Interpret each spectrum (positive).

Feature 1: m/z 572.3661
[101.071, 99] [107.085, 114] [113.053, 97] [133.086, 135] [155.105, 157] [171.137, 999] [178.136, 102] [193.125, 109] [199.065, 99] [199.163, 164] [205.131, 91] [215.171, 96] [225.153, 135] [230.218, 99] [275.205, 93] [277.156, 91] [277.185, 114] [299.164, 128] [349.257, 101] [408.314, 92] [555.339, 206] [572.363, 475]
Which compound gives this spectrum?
Losses from the precursor: NH3 to 555.339. Low-mass fragments fit 107.085 C8H11+, 101.071 C4H9N2O+. Retention 5.1 min.

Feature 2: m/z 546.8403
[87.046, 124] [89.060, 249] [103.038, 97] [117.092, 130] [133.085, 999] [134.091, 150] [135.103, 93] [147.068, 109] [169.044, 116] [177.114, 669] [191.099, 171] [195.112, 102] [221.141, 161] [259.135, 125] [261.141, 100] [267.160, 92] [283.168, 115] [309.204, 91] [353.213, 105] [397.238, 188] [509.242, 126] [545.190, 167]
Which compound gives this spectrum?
Low-mass fragments fit 117.092 C6H13O2+, 103.038 C4H7O3+, 89.060 C4H9O2+. Commonly read as 89.060 (polyethylene glycol unit), though other structures fit. Retention 3.5 min.

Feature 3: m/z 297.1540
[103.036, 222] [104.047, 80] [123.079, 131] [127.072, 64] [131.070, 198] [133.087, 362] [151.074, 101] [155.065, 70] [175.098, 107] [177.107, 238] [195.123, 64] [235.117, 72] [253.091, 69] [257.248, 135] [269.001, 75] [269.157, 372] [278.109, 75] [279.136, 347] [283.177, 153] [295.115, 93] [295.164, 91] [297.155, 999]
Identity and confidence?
Best ion formula, uncertain: C12H25O8+. Retention 2.1 min.

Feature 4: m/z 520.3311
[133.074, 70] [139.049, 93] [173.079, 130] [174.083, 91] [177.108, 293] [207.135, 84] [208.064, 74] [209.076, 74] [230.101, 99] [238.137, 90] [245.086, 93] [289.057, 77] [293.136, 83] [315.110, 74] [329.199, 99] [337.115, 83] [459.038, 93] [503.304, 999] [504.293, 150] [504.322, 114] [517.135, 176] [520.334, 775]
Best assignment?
[M+NH4]+ of C22H46O12, probably undecaethylene glycol, OCCOCCOCCOCCOCCOCCOCCOCCOCCOCCOCCO. This scan alone may not settle the call. Estimated probability 0.77. Retention 2.2 min.
Structure candidates for C22H46O12 [M+NH4]+, most likely first: undecaethylene glycol, OCCOCCOCCOCCOCCOCCOCCOCCOCCOCCOCCO 77% | none of these 23%
Assigned peaks: 520.334: C22H50NO12+ precursor | 503.304: C22H47O12+ (loss of NH3) | 245.086: C7H17O9+ | 230.101: C10H16NO5+

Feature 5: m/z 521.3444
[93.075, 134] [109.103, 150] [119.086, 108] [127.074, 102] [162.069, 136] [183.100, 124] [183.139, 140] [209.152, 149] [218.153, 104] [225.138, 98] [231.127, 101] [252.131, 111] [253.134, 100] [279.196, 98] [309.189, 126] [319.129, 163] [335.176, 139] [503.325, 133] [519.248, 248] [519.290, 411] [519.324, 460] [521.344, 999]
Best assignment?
Low-mass fragments fit 119.086 C9H11+. Retention 4.6 min.

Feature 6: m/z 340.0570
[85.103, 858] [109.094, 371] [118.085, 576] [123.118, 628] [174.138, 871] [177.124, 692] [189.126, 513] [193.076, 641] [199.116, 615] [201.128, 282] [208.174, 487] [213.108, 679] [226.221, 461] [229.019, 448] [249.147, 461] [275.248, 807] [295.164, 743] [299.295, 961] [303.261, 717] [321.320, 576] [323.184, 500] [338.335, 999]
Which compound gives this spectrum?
Low-mass fragments fit 123.118 C9H15+, 118.085 C5H12NO2+. Retention 9.0 min.

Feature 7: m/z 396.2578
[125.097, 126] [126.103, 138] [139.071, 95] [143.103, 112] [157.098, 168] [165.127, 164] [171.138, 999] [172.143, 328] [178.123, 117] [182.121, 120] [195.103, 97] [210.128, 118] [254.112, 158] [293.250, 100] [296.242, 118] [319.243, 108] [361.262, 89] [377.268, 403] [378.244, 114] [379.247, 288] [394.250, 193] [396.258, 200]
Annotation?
Best ion formula, uncertain: C18H38NO8+. Another ion of the same compound would help confirm this. Retention 4.9 min.

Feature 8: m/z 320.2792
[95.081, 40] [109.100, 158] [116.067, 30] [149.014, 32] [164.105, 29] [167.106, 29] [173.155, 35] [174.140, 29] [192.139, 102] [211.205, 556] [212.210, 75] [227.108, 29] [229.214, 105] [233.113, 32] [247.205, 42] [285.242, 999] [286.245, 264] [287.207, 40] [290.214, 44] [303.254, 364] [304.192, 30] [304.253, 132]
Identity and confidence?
Likely the lipid MG 14:0 (C17H34O4, [M+NH4]+). Estimated probability 0.84. Retention 6.6 min.
Assigned peaks: 303.254: C17H35O4+ (loss of NH3) | 285.242: C17H33O3+ (loss of H2O + NH3) | 229.214: C14H29O2+ (loss of C3H9NO2) | 211.205: C14H27O+ (loss of C3H11NO3) | 109.100: C8H13+

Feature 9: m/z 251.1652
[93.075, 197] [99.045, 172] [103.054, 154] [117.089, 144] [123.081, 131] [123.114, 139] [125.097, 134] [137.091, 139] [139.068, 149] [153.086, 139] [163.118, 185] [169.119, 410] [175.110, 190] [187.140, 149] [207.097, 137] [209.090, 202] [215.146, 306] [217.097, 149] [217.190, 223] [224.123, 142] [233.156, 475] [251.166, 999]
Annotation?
Composition C15H23O3+; not identified further. This scan alone may not settle the call. Retention 3.1 min.

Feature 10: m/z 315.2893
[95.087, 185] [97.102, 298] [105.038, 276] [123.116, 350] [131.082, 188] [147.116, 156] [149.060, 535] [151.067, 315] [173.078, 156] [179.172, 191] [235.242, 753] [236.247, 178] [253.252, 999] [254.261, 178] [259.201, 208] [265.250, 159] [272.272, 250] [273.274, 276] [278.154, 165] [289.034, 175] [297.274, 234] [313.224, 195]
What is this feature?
Best ion formula, uncertain: C19H39O3+. Retention 7.9 min.

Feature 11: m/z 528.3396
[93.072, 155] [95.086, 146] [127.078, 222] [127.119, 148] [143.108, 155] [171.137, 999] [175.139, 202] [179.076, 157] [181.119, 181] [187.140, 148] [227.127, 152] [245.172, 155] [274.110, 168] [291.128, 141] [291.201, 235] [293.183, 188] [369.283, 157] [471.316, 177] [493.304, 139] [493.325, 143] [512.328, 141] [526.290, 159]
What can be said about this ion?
Losses from the precursor: H2O + NH3 to 493.304. Low-mass fragments fit 95.086 C7H11+. Retention 5.1 min.

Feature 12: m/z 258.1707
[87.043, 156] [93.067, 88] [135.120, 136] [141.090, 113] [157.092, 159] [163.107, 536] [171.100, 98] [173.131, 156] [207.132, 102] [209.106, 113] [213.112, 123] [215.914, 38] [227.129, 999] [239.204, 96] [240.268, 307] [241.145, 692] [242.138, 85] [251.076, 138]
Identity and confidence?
Losses from the precursor: NH3 to 241.145, CH5N to 227.129, C2H7N to 213.112. Low-mass fragments fit 87.043 C4H7O2+. Retention 4.5 min.

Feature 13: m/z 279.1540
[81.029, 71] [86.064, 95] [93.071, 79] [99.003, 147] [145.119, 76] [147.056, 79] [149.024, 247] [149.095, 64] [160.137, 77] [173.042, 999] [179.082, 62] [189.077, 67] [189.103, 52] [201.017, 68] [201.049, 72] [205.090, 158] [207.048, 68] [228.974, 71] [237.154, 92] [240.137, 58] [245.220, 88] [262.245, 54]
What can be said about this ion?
Best ion formula, uncertain: C11H23N2O6+. Another ion of the same compound would help confirm this. Some main peaks are unassigned, so the spectrum may be mixed. Retention 0.8 min.

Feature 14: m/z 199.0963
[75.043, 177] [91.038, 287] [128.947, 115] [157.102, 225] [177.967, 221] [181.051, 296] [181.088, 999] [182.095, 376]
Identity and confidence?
Best ion formula, uncertain: C10H15O4+. This scan alone may not settle the call. Retention 2.0 min.

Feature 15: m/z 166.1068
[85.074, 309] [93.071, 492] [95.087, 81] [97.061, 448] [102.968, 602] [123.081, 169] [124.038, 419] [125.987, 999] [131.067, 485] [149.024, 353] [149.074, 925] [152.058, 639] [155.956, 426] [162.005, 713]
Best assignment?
Unassigned. Retention 1.6 min.

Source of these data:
Organism: Homo sapiens
Instrument: maXis
Preparation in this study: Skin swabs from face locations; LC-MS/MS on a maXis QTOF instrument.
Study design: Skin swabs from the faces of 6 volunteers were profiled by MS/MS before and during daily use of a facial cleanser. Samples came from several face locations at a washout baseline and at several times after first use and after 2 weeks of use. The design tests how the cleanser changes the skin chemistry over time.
This injection: material: facial skin swab; time: day 1, 4 hours after first use; treatment: Colgate facial cleanser
Project: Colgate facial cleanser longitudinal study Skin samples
